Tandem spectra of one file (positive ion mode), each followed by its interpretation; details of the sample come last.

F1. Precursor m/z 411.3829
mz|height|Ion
81.070|0.11|C6H9+
101.093|0.03|
109.102|1.00|C8H13+
127.110|0.17|
149.129|0.03|
152.151|0.03|
189.019|0.02|
210.141|0.03|
267.264|0.05|
268.304|0.03|
284.211|0.02|
369.336|0.02|
393.368|0.04|
409.337|0.03|
What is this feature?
Ion C26H51O3+, likely [M+H]+ of C26H50O3; structure open. This scan alone may not settle the call. Retention time: 500 s.

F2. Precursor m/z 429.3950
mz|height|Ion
81.072|0.03|
95.085|0.02|
109.052|0.02|
109.102|1.00|C8H13+
110.105|0.06|
127.090|0.02|
127.112|0.16|C8H15O+
155.182|0.02|
267.270|0.02|
393.376|0.14|
394.383|0.03|
411.379|0.07|
412.398|0.02|
427.251|0.02|
Best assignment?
Best ion formula, uncertain: C26H53O4+. This scan alone may not settle the call. Retention time: 500 s.

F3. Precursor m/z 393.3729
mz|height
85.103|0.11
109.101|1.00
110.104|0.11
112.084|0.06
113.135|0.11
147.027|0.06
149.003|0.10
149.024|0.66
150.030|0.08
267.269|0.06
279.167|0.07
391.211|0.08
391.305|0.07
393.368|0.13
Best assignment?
The ion is C26H49O2+. This scan alone may not settle the call. Retention time: 501 s.

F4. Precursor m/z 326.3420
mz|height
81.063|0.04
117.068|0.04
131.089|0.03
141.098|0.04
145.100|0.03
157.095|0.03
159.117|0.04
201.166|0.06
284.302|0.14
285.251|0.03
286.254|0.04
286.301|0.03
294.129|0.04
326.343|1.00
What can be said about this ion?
The ion is C21H44NO+. This scan alone may not settle the call. Retention time: 505 s.

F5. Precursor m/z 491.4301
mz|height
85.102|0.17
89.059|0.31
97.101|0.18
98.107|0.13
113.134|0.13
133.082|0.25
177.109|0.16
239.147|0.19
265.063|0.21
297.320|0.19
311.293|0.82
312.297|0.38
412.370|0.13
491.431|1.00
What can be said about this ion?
The ion is C28H59O6+. This scan alone may not settle the call. Some main peaks are unassigned, so the spectrum may be mixed. Retention time: 508 s.

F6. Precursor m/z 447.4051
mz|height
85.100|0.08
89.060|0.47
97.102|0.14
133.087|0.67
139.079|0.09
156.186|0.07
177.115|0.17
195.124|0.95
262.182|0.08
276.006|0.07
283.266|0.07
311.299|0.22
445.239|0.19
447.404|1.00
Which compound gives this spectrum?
Best ion formula, uncertain: C26H55O5+. This scan alone may not settle the call. Retention time: 510 s.

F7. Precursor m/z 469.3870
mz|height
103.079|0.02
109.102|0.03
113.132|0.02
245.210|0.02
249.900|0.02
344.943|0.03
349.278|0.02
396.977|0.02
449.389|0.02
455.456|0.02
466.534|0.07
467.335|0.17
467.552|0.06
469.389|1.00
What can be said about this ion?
Best ion formula, uncertain: C26H54NaO5+. This ion alone may not settle the call. Retention time: 511 s.

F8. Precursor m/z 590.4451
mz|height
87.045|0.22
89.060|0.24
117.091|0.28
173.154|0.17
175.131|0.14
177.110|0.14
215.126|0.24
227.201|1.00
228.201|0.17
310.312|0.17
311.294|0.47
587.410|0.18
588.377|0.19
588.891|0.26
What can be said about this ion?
By mass alone: 173.154 C10H21O2+, 89.060 C4H9O2+. Possible markers: 89.060 (polyethylene glycol unit). Retention time: 512 s.

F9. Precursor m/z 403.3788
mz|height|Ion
89.060|1.00|
97.101|0.07|C7H13+
113.131|0.14|
115.110|0.08|
133.085|0.29|
149.094|0.11|
151.059|0.08|
151.097|0.93|C6H15O4+
203.058|0.09|
227.211|0.09|
275.269|0.08|
383.342|0.08|
401.325|0.08|
403.376|0.39|C24H51O4+ (precursor)
Identity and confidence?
Ion C24H51O4+, likely [M+H]+ of C24H50O4; structure open. This scan alone may not settle the call. Retention time: 512 s.
Structure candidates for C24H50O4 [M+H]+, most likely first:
0.35 2-[2-(2-octadecoxyethoxy)ethoxy]ethanol, CCCCCCCCCCCCCCCCCCOCCOCCOCCO
0.65 not listed

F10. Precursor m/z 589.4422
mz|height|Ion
115.115|0.37|
117.091|0.44|C6H13O2+
133.087|0.13|
173.154|0.23|C10H21O2+
175.134|0.22|
177.111|0.19|
227.201|1.00|C14H27O2+
228.211|0.13|
229.211|0.13|
233.174|0.38|C12H25O4+
310.310|0.16|
346.351|0.18|
587.408|0.16|
587.443|0.13|
Identity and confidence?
Best ion formula, uncertain: C36H61O6+. This scan alone may not settle the call. Retention time: 513 s.

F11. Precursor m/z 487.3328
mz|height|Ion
87.042|0.09|
149.132|0.10|C11H17+
187.152|0.11|
205.156|0.08|
263.081|0.40|C14H16O3P+
311.306|0.10|
319.145|0.37|C18H24O3P+
320.149|0.10|
375.209|1.00|C22H32O3P+
376.216|0.18|C22H33O3P+•
431.271|0.36|C26H40O3P+ loss of C4H8
432.260|0.13|
433.294|0.09|
487.331|0.39|C30H48O3P+ (precursor)
What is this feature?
Ion C30H48O3P+, likely [M+H]+ of C30H47O3P; structure open. Class: Benzene and substituted derivatives. Retention time: 513 s.
Structure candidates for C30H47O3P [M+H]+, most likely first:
0.13 CCP(=O)(Oc1ccc(C(C)(C)C)cc1C(C)(C)C)Oc1ccc(C(C)(C)C)cc1C(C)(C)C (in silico)
0.06 bis(2,4-ditert-butylphenyl) ethyl phosphite, CCOP(Oc1ccc(C(C)(C)C)cc1C(C)(C)C)Oc1ccc(C(C)(C)C)cc1C(C)(C)C
0.04 bis(2,4-ditert-butyl-6-methylphenyl) hydrogen phosphite, Cc1cc(C(C)(C)C)cc(C(C)(C)C)c1OP(O)Oc1c(C)cc(C(C)(C)C)cc1C(C)(C)C
0.77 not listed

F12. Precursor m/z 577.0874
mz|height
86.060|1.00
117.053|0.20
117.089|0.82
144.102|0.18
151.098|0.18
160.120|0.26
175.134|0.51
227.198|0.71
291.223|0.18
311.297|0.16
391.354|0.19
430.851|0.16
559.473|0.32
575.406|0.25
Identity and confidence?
By mass alone: 86.060 C4H8NO+. Retention time: 514 s.

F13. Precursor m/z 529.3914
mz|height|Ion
89.062|0.13|
99.082|0.12|
115.075|0.20|C6H11O2+
117.091|1.00|C6H13O2+
118.095|0.23|
137.106|0.17|
175.133|0.94|C9H19O3+
176.122|0.13|
227.202|0.17|
233.171|0.26|
292.218|0.12|C22H28+•
329.205|0.11|
527.392|0.20|
527.437|0.17|
Which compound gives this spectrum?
Best ion formula, uncertain: C33H53O5+. This scan alone may not settle the call. Retention time: 516 s.

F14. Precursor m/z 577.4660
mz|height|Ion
86.061|0.10|
89.060|0.07|
117.054|0.05|C5H9O3+
117.091|0.17|C6H13O2+
133.088|0.06|
144.101|0.05|
175.130|0.09|
177.111|0.05|
206.142|0.04|
233.175|0.04|
339.326|1.00|C22H43O2+
340.329|0.30|
341.329|0.04|
577.471|0.09|C32H65O8+ (precursor)
Best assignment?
Ion C32H65O8+, likely [M+H]+ of C32H64O8; structure open. Retention time: 517 s.
Structure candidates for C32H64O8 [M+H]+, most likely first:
0.11 CCCCCCCCCCCCCCCCCC(=O)OCCCCOCCOCCOCCOCCOCCO
0.10 CCCCCCCCCCCCCCCCCCCC(=O)OCCOCCOCCOCCOCCOCCO (in silico)
0.79 not listed

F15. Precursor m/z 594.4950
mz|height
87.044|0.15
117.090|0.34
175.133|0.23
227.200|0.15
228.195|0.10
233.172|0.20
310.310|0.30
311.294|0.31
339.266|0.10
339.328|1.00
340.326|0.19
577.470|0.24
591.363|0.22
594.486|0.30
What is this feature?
Best ion formula, uncertain: C32H68NO8+. This ion alone may not settle the call. Retention time: 518 s.

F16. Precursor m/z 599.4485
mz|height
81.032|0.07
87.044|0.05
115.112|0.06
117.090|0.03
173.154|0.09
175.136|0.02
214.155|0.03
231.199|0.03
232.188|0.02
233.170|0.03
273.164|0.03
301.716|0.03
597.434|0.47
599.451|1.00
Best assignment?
Best ion formula, uncertain: C32H64NaO8+. This scan alone may not settle the call. Retention time: 518 s.

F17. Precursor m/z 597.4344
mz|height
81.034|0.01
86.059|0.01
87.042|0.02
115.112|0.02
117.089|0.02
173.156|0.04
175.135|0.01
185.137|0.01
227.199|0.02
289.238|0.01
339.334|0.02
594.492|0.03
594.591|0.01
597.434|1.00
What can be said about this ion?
By mass alone: 86.059 C4H8NO+, 81.034 C5H5O+. Retention time: 519 s.

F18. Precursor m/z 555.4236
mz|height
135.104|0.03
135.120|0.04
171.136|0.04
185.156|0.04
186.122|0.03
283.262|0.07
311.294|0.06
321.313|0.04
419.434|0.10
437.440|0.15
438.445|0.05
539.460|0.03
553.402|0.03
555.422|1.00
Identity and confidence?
The ion is C30H60NaO7+. This scan alone may not settle the call. Retention time: 519 s.

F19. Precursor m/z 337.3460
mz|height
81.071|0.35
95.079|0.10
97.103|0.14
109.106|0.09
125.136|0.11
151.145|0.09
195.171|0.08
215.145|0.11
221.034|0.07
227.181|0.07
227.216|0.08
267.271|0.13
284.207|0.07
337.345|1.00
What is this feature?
The ion is C23H45O+. This scan alone may not settle the call. Retention time: 519 s.

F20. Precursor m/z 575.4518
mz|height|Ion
86.060|0.04|
115.078|0.03|
117.090|0.06|C6H13O2+
171.138|0.10|C10H19O2+
199.169|0.92|C12H23O2+
200.175|0.10|
227.201|1.00|C14H27O2+
228.204|0.23|
229.207|0.02|
255.230|0.11|C16H31O2+
391.367|0.03|
573.349|0.03|
573.379|0.03|
573.430|0.03|
Annotation?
[M+H]+ of C32H62O8; a weak lead is CCCCCCCCCCCC(=O)OCCOCCOCCOCCOCCOC(=O)CCCCCCCCC or something close to it. Class: Glycerolipids. Retention time: 520 s.
Structure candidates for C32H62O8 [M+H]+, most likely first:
0.70 CCCCCCCCCCCC(=O)OCCOCCOCCOCCOCCOC(=O)CCCCCCCCC
0.30 not listed

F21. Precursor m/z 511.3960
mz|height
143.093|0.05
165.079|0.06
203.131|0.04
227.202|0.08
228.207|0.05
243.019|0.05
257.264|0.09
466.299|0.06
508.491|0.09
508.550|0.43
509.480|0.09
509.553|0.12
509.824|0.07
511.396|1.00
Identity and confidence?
Best ion formula, uncertain: C28H56NaO6+. This scan alone may not settle the call. Retention time: 520 s.

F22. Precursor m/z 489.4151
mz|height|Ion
95.086|0.06|
142.081|0.06|
177.112|0.11|
263.919|0.08|
298.317|0.06|
311.302|0.07|
315.177|0.06|
321.134|0.06|
339.284|0.11|
339.326|1.00|C22H43O2+
340.332|0.08|
411.914|0.06|
450.108|0.06|
487.351|0.26|
Which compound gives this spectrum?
Ion C28H57O6+, likely [M+H]+ of C28H56O6; structure open. Class: Fatty Acyls. This scan alone may not settle the call. Retention time: 520 s.
Structure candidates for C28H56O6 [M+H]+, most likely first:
0.12 CCCCCCCCCCCCCCCCCCCC(=O)OCCOCCOCCOCCO (in silico)
0.03 CCCCCCCCC=CCCCCCCCCOCCOCCOCCOCCOCCO
0.85 not listed

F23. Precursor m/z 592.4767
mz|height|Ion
87.044|0.25|C4H7O2+
117.053|0.21|
117.091|0.60|C6H13O2+
171.138|0.75|C10H19O2+
175.089|0.12|
175.135|0.13|C12H17N+•
199.169|0.30|C12H23O2+
227.203|0.65|
233.170|0.14|
255.232|1.00|C16H31O2+
256.233|0.17|
310.310|0.16|C20H40NO+
575.457|0.13|
592.479|0.55|C32H66NO8+ (precursor)
Which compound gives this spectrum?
Best ion formula, uncertain: C32H66NO8+. This ion alone may not settle the call. Retention time: 522 s.

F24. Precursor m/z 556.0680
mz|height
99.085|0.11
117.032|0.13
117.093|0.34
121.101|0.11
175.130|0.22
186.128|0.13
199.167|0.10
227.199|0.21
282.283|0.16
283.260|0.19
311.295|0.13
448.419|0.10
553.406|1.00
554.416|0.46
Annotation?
By mass alone: 121.101 C9H13+. Retention time: 523 s.

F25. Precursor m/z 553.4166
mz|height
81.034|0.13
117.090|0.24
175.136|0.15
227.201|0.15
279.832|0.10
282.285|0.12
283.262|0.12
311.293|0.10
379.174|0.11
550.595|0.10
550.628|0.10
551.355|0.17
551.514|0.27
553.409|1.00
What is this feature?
By mass alone: 81.034 C5H5O+. Retention time: 523 s.

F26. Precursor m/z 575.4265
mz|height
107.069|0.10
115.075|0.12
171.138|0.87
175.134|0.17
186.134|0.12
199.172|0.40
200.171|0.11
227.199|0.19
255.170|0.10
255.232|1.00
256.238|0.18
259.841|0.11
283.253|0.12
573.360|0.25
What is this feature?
By mass alone: 171.138 C10H19O2+, 107.069 C4H11O3+. Retention time: 523 s.

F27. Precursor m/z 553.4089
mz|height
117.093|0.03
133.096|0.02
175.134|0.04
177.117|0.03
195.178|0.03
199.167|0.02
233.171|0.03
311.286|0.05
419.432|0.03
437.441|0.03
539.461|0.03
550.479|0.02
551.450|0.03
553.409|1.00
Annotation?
Best ion formula, uncertain: C30H58NaO7+. This ion alone may not settle the call. Retention time: 523 s.

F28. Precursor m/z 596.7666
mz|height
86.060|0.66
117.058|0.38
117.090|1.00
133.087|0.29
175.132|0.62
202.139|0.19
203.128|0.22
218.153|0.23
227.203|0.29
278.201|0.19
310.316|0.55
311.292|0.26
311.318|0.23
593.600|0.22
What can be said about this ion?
By mass alone: 86.060 C4H8NO+. Retention time: 524 s.

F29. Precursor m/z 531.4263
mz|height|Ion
108.085|0.06|
135.119|0.05|
171.137|0.46|C10H19O2+
175.135|0.09|
199.169|0.94|C12H23O2+
200.168|0.14|
227.202|1.00|
255.231|0.55|C16H31O2+
279.186|0.05|
283.255|0.07|
284.269|0.06|
347.157|0.07|
426.319|0.06|
482.503|0.05|
Which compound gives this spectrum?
Best ion formula, uncertain: C30H59O7+. This scan alone may not settle the call. Retention time: 525 s.
Structure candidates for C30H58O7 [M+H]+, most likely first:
0.15 CCCCCCCCC(=O)OCC(C)OCC(C)OCC(C)OCC(C)OC(=O)CCCCCCCC
0.13 CC(C)CCCCCC(=O)OCC(C)OCC(C)OCC(C)OCC(C)OC(=O)CCCCCC(C)C
0.72 not listed

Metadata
Organism: Homo sapiens
Mass spectrometer: maXis
Preparation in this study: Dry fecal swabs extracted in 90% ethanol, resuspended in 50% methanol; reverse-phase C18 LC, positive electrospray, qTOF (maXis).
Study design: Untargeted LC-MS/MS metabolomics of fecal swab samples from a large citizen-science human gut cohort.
Clinical group: healthy
Material: feces
Extract: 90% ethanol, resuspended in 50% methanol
Dataset: AmericanGut3K dataset
